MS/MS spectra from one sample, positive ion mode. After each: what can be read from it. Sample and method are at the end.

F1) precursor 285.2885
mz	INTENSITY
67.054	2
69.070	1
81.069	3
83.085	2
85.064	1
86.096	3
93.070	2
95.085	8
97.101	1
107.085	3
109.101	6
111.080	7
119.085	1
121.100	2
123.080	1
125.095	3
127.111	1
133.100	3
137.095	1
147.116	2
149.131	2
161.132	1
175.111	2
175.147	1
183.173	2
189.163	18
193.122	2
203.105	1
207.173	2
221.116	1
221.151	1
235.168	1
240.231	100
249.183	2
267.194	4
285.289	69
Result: Likely N-[3-(Dimethylamino)propyl]dodecanamide, CCCCCCCCCCCC(=O)NCCCN(C)C or a close isomer (C17H36N2O, [M+H]+). Estimated probability 0.73. Eluted at 513 s.
Peaks: m/z 95.085 C7H11+; m/z 109.101 C8H13+; m/z 111.080 C7H11O+; m/z 240.231 C15H30NO+; m/z 285.289 C17H37N2O+ (precursor)
Candidates for C17H36N2O [M+H]+, with the chance of each: 0.73 N-[3-(Dimethylamino)propyl]dodecanamide, CCCCCCCCCCCC(=O)NCCCN(C)C; 0.27 other

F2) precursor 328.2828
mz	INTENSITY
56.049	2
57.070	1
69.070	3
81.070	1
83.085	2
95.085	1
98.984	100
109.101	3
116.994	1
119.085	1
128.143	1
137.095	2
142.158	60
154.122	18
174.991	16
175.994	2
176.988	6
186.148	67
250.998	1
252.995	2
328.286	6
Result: The ion is C19H38NO3+. This scan alone may not settle the call. Estimated probability 0.97. Eluted at 519 s.
Peaks: m/z 142.158 C9H20N+; m/z 154.122 C9H16NO+; m/z 186.148 C10H20NO2+; m/z 328.286 C19H38NO3+ (precursor)

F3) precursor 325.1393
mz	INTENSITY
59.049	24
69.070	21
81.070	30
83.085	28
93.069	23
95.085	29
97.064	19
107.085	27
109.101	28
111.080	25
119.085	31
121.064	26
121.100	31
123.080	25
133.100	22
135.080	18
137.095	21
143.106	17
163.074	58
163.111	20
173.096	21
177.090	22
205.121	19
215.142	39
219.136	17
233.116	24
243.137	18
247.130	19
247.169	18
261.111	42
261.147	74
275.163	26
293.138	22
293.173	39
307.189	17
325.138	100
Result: The ion is C15H26KO5+. Another ion of the same compound would help confirm this. Estimated probability 0.93. Eluted at 510 s.
Peaks: m/z 59.049 C3H7O+; m/z 69.070 C5H9+; m/z 81.070 C6H9+; m/z 83.085 C6H11+; m/z 93.069 C7H9+; m/z 95.085 C7H11+; m/z 97.064 C6H9O+; m/z 107.085 C8H11+; m/z 109.101 C8H13+; m/z 111.080 C7H11O+; m/z 119.085 C9H11+; m/z 121.064 C8H9O+; m/z 121.100 C9H13+; m/z 123.080 C8H11O+; m/z 133.100 C10H13+; m/z 135.080 C9H11O+; m/z 137.095 C9H13O+; m/z 143.106 C8H15O2+; m/z 163.074 C10H11O2+; m/z 163.111 C11H15O+; m/z 173.096 C12H13O+; m/z 177.090 C11H13O2+; m/z 205.121 C13H17O2+; m/z 215.142 C15H19O+; m/z 219.136 C14H19O2+; m/z 325.138 C15H26KO5+ (precursor)

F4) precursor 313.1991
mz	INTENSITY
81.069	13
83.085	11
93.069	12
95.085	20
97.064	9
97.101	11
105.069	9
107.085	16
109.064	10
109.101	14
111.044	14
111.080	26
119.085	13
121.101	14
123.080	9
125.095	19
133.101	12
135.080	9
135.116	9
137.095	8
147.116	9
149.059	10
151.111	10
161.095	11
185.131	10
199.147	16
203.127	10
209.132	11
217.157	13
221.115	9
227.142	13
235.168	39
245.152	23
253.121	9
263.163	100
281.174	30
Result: Likely formula C17H28O5 ([M+H]+, ion C17H29O5+). Estimated probability 0.87. Eluted at 523 s.
Peaks: m/z 81.069 C6H9+; m/z 83.085 C6H11+; m/z 93.069 C7H9+; m/z 95.085 C7H11+; m/z 97.064 C6H9O+; m/z 97.101 C7H13+; m/z 105.069 C8H9+; m/z 107.085 C8H11+; m/z 109.064 C7H9O+; m/z 109.101 C8H13+; m/z 111.044 C6H7O2+; m/z 111.080 C7H11O+; m/z 119.085 C9H11+; m/z 121.101 C9H13+; m/z 123.080 C8H11O+; m/z 125.095 C8H13O+; m/z 133.101 C10H13+; m/z 135.080 C9H11O+; m/z 135.116 C10H15+; m/z 137.095 C9H13O+; m/z 147.116 C11H15+; m/z 149.059 C9H9O2+; m/z 151.111 C10H15O+; m/z 161.095 C11H13O+; m/z 185.131 C14H17+; m/z 199.147 C15H19+; m/z 203.127 C10H19O4+; m/z 209.132 C16H17+; m/z 217.157 C15H21O+; m/z 227.142 C16H19O+; m/z 235.168 C15H23O2+; m/z 245.152 C16H21O2+; m/z 263.163 C16H23O3+; m/z 281.174 C16H25O4+

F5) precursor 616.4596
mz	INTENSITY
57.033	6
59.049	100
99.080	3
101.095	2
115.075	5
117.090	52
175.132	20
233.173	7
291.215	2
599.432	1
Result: Likely PPG (10), CC(O)COC(C)COC(C)COC(C)COC(C)COC(C)COC(C)COC(C)COC(C)COC(C)CO (C30H62O11, [M+NH4]+). Class: Organooxygen compounds. Estimated probability 0.81. Eluted at 520 s.
Peaks: m/z 57.033 C3H5O+; m/z 59.049 C3H7O+; m/z 115.075 C6H11O2+; m/z 117.090 C6H13O2+; m/z 175.132 C9H19O3+; m/z 233.173 C12H25O4+
Candidates for C30H62O11 [M+NH4]+, with the chance of each: 0.81 PPG (10), CC(O)COC(C)COC(C)COC(C)COC(C)COC(C)COC(C)COC(C)COC(C)COC(C)CO; 0.06 CC(O)COC(C)COC(C)COC(C)COC(C)COCC(C)OCC(C)OCC(C)OCC(C)OCC(C)O; 0.13 other

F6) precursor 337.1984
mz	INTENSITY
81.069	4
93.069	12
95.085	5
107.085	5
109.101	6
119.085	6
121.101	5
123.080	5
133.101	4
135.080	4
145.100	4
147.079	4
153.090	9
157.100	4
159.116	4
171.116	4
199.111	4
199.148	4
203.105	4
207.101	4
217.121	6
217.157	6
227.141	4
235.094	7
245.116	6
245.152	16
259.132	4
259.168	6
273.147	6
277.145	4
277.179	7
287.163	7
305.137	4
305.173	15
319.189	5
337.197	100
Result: Reads as calcium adduct ion (CaC13H33N2O5+). Estimated probability 0.53. Eluted at 524 s.

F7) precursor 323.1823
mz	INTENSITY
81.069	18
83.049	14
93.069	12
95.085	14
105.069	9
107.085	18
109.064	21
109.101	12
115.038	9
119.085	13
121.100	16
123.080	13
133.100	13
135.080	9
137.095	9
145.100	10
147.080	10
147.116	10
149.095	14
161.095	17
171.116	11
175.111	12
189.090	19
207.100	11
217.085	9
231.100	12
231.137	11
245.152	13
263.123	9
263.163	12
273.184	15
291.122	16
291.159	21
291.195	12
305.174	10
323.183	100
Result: The ion is C18H27O5+. Estimated probability 1.00. Eluted at 524 s.
Peaks: m/z 81.069 C6H9+; m/z 83.049 C5H7O+; m/z 93.069 C7H9+; m/z 95.085 C7H11+; m/z 105.069 C8H9+; m/z 107.085 C8H11+; m/z 109.064 C7H9O+; m/z 109.101 C8H13+; m/z 115.038 C5H7O3+; m/z 119.085 C9H11+; m/z 121.100 C9H13+; m/z 123.080 C8H11O+; m/z 133.100 C10H13+; m/z 135.080 C9H11O+; m/z 137.095 C9H13O+; m/z 145.100 C11H13+; m/z 147.080 C10H11O+; m/z 147.116 C11H15+; m/z 149.095 C10H13O+; m/z 161.095 C11H13O+; m/z 171.116 C13H15+; m/z 175.111 C12H15O+; m/z 189.090 C12H13O2+; m/z 207.100 C12H15O3+; m/z 231.137 C15H19O2+; m/z 245.152 C16H21O2+; m/z 263.163 C16H23O3+; m/z 305.174 C18H25O4+; m/z 323.183 C18H27O5+ (precursor)

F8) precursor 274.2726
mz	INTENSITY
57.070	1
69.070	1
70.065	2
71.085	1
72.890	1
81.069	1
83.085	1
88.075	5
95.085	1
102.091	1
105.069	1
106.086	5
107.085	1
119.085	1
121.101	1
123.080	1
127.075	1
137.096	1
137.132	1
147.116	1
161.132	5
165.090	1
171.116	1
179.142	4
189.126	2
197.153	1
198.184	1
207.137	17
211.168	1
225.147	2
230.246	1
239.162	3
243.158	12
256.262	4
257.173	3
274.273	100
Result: The ion is C16H36NO2+. Eluted at 514 s.

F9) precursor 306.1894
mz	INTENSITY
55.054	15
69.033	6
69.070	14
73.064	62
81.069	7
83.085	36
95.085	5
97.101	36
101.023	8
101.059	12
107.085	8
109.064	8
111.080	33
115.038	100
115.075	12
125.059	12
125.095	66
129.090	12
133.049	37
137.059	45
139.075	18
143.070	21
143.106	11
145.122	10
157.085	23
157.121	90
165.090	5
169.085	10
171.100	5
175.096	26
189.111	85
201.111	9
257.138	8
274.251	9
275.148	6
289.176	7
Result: Likely formula C14H24O6 ([M+NH4]+, ion C14H28NO6+). Estimated probability 0.87. Eluted at 513 s.
Peaks: m/z 55.054 C4H7+; m/z 69.033 C4H5O+; m/z 69.070 C5H9+; m/z 73.064 C4H9O+; m/z 81.069 C6H9+; m/z 83.085 C6H11+; m/z 95.085 C7H11+; m/z 97.101 C7H13+; m/z 101.023 C4H5O3+; m/z 101.059 C5H9O2+; m/z 107.085 C8H11+; m/z 109.064 C7H9O+; m/z 111.080 C7H11O+; m/z 115.038 C5H7O3+; m/z 115.075 C6H11O2+; m/z 125.059 C7H9O2+; m/z 125.095 C8H13O+; m/z 129.090 C7H13O2+; m/z 133.049 C5H9O4+; m/z 137.059 C8H9O2+; m/z 139.075 C8H11O2+; m/z 143.070 C7H11O3+; m/z 143.106 C8H15O2+; m/z 145.122 C8H17O2+; m/z 157.085 C8H13O3+; m/z 157.121 C9H17O2+; m/z 165.090 C10H13O2+; m/z 171.100 C9H15O3+; m/z 175.096 C8H15O4+; m/z 189.111 C9H17O4+; m/z 201.111 C10H17O4+; m/z 257.138 C13H21O5+; m/z 275.148 C13H23O6+

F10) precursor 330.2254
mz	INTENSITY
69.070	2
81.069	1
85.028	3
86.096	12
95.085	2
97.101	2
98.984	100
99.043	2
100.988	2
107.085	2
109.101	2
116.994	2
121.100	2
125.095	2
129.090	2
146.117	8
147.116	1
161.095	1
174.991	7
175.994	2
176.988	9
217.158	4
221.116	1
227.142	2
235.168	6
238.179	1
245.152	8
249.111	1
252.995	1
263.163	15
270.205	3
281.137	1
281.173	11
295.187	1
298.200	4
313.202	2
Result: Likely formula C17H28O5 ([M+NH4]+, ion C17H32NO5+). Some main peaks are unassigned, so the spectrum may be mixed. Eluted at 516 s.

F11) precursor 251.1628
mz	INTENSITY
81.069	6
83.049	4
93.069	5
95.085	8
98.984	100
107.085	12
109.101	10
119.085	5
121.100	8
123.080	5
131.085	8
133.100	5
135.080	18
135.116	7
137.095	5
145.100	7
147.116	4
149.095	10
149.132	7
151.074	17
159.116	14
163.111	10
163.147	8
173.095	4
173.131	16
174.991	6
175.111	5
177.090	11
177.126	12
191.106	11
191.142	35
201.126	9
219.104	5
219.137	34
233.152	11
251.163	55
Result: The ion is C15H23O3+. Estimated probability 1.00. Eluted at 516 s.
Peaks: m/z 81.069 C6H9+; m/z 93.069 C7H9+; m/z 95.085 C7H11+; m/z 107.085 C8H11+; m/z 109.101 C8H13+; m/z 119.085 C9H11+; m/z 121.100 C9H13+; m/z 123.080 C8H11O+; m/z 131.085 C10H11+; m/z 133.100 C10H13+; m/z 135.080 C9H11O+; m/z 135.116 C10H15+; m/z 137.095 C9H13O+; m/z 145.100 C11H13+; m/z 147.116 C11H15+; m/z 149.095 C10H13O+; m/z 149.132 C11H17+; m/z 151.074 C9H11O2+; m/z 159.116 C12H15+; m/z 163.111 C11H15O+; m/z 163.147 C12H19+; m/z 173.131 C13H17+; m/z 175.111 C12H15O+; m/z 177.090 C11H13O2+; m/z 177.126 C12H17O+; m/z 191.106 C12H15O2+; m/z 191.142 C13H19O+; m/z 201.126 C14H17O+; m/z 219.137 C14H19O2+; m/z 233.152 C15H21O2+; m/z 251.163 C15H23O3+ (precursor)

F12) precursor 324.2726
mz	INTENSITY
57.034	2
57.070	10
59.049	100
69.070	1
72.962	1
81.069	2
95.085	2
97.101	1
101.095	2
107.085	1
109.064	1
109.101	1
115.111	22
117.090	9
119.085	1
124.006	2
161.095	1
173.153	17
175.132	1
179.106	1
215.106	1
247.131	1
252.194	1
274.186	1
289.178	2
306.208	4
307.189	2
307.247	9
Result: Likely formula C16H34O5 ([M+NH4]+, ion C16H38NO5+). Class: Organooxygen compounds. Estimated probability 0.97. Eluted at 514 s.
Peaks: m/z 57.070 C4H9+; m/z 59.049 C3H7O+; m/z 115.111 C7H15O+; m/z 117.090 C6H13O2+; m/z 173.153 C10H21O2+; m/z 307.247 C16H35O5+
Candidates for C16H34O5 [M+NH4]+, with the chance of each: 0.30 CCCCOCC(C)OCC(C)OCC(C)OCC(C)O; 0.21 3-[3-[3-(3-butoxypropoxy)propoxy]propoxy]propan-1-ol, CCCCOCCCOCCCOCCCOCCCO; 0.07 2-[2-[2-(2-butoxypropoxy)propoxy]propoxy]propan-1-ol, CCCCOC(C)COC(C)COC(C)COC(C)CO; 0.42 other

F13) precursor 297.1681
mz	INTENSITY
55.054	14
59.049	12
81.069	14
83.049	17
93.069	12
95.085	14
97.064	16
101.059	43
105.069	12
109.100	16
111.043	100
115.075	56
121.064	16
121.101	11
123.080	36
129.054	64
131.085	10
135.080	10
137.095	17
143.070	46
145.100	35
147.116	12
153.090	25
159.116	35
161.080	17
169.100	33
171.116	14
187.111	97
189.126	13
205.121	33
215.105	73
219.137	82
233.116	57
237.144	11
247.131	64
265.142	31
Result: Likely formula C16H24O5 ([M+H]+, ion C16H25O5+). Estimated probability 0.85. Eluted at 518 s.
Peaks: m/z 55.054 C4H7+; m/z 59.049 C3H7O+; m/z 81.069 C6H9+; m/z 83.049 C5H7O+; m/z 93.069 C7H9+; m/z 95.085 C7H11+; m/z 97.064 C6H9O+; m/z 101.059 C5H9O2+; m/z 105.069 C8H9+; m/z 109.100 C8H13+; m/z 111.043 C6H7O2+; m/z 115.075 C6H11O2+; m/z 121.064 C8H9O+; m/z 121.101 C9H13+; m/z 123.080 C8H11O+; m/z 129.054 C6H9O3+; m/z 131.085 C10H11+; m/z 135.080 C9H11O+; m/z 137.095 C9H13O+; m/z 143.070 C7H11O3+; m/z 145.100 C11H13+; m/z 147.116 C11H15+; m/z 153.090 C9H13O2+; m/z 159.116 C12H15+; m/z 161.080 C7H13O4+; m/z 169.100 C13H13+; m/z 171.116 C13H15+; m/z 187.111 C13H15O+; m/z 189.126 C13H17O+; m/z 205.121 C13H17O2+; m/z 215.105 C14H15O2+; m/z 219.137 C14H19O2+; m/z 233.116 C14H17O3+; m/z 247.131 C15H19O3+; m/z 265.142 C15H21O4+

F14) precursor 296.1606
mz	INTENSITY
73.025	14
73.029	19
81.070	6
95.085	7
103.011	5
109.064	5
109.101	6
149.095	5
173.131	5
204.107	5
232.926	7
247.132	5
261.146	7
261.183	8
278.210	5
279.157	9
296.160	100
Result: The ion is C14H27KNO3+. Another ion of the same compound would help confirm this. Eluted at 511 s.

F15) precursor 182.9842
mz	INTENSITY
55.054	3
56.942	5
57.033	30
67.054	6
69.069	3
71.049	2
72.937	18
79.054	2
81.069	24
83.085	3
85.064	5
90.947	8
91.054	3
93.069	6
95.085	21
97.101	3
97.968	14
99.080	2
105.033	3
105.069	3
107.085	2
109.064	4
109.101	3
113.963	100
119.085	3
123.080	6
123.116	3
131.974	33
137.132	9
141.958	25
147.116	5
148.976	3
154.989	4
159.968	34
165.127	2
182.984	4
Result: Reads as iron adduct ion (FeC5H7N2O2+). This scan alone may not settle the call. Estimated probability 0.80. Eluted at 524 s.

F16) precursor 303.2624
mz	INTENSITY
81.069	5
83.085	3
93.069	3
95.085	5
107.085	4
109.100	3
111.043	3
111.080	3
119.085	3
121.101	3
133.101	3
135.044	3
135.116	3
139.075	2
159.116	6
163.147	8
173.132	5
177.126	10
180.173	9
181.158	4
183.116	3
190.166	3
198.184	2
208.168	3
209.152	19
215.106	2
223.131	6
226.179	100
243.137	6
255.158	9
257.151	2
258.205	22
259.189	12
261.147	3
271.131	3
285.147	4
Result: Mass differences fit C2H7N to 258.205. Fragments with one fitting formula: 95.085 C7H11+. Tentative formulas, best first: C16H35N2O3+ (53% of fragment height). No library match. Eluted at 510 s.

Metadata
Source given for the study: environmental samples
Material: algae extract 15% in marine DOM
Method: laboratory 30
Extract: PPL solid-phase extraction
Data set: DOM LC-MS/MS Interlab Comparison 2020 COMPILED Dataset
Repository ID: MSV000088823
